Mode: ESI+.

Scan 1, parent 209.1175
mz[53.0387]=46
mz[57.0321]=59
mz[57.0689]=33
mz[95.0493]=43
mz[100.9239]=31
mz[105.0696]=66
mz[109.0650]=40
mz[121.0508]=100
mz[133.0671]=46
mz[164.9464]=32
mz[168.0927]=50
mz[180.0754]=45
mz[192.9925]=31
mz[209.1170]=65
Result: Ion formula probably C12H17O3+. Much of the strong signal is not assigned to this ion. RT = 6.5 min

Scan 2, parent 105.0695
mz[51.0231]=9 "C4H3+"
mz[55.9347]=10
mz[58.9944]=3
mz[60.9857]=24
mz[65.0382]=5 "C5H5+"
mz[77.0001]=13
mz[77.0388]=100 "C6H5+"
mz[77.0798]=2
mz[79.0536]=12 "C6H7+"
mz[85.0059]=10
mz[102.0454]=3
mz[103.0518]=14
Result: Ion formula probably C8H9+. Possibly formed in the source. RT = 6.5 min

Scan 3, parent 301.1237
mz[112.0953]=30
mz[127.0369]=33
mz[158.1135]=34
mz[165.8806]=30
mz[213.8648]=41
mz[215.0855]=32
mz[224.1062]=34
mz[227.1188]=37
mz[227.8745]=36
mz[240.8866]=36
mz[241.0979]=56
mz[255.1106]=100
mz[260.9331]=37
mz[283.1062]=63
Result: No formula scored well. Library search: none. RT = 6.6 min

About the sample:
Sample origin: Homo sapiens
Acquired on: 6545 Q-TOF LC/MS
Dose: 5 uL injection
Method: reversed-phase LC
Dataset: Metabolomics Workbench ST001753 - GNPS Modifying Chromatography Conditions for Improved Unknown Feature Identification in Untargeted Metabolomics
